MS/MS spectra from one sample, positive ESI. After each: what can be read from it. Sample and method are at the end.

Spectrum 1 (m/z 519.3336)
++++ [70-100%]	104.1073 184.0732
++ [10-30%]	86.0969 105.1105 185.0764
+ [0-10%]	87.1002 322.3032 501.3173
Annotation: Small ions: 104.1073 C5H14NO+, 86.0969 C5H12N+. Commonly read as 104.1073 (choline), though other structures fit. Observed at 315 s.

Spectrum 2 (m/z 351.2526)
++++ [70-100%]	259.2055 [C18H27O+]
+++ [30-70%]	93.0703 [C7H9+] 107.0859 [C8H11+] 119.0858 [C9H11+] 121.1013 [C9H13+] 133.1012 [C10H13+] 135.1167 [C10H15+] 147.1167 [C11H15+] 161.1324 [C12H17+] 351.2532 [C21H35O4+ precursor]
Annotation: Likely formula C21H34O4 ([M+H]+, ion C21H35O4+). Confidence 0.92. Observed at 316 s.

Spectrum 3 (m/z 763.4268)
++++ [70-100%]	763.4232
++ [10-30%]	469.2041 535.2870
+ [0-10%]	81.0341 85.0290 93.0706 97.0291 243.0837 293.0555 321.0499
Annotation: Small ions: 97.0291 C5H5O2+, 93.0706 C7H9+, 85.0290 C4H5O2+, 81.0341 C5H5O+. Observed at 320 s.

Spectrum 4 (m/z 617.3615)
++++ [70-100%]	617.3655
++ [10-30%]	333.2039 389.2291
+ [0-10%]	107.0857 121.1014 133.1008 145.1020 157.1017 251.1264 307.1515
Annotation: Small ions: 157.1017 C12H13+, 145.1020 C11H13+, 121.1014 C9H13+, 107.0857 C8H11+. Observed at 348 s.

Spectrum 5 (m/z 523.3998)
++++ [70-100%]	267.1588 [C15H23O4+] 313.2732 [C19H37O3+]
+++ [30-70%]	81.0341 [C5H5O+] 193.1223 [C12H17O2+] 505.3878
++ [10-30%]	81.0704 [C6H9+] 83.0860 [C6H11+] 95.0496 [C6H7O+] 95.0860 [C7H11+] 175.1110
Annotation: Likely formula C31H54O6 ([M+H]+, ion C31H55O6+). Confidence 0.80. Observed at 367 s.

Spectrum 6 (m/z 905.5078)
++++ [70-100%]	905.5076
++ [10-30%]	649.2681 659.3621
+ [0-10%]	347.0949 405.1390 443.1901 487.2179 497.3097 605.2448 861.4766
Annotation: Not annotated. Observed at 369 s.

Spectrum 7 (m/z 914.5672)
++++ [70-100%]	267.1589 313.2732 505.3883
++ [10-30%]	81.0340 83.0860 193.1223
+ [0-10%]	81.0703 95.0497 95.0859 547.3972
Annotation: Small ions: 95.0859 C7H11+, 95.0497 C6H7O+, 83.0860 C6H11+, 81.0703 C6H9+, 81.0340 C5H5O+. Observed at 411 s.

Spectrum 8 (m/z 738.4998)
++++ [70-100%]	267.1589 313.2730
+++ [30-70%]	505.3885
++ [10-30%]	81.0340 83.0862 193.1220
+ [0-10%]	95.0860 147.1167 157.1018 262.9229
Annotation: Small ions: 157.1018 C12H13+, 147.1167 C11H15+, 95.0860 C7H11+, 83.0862 C6H11+, 81.0340 C5H5O+. Observed at 428 s.

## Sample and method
Species: Stachytarpheta cayennensis
MS platform: Q Exactive
Preparation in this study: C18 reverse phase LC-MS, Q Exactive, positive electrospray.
Extract: methanol-water (4:1)
Latitude and longitude as deposited: 21.63 N, 158.04 W
Material: plant
Method: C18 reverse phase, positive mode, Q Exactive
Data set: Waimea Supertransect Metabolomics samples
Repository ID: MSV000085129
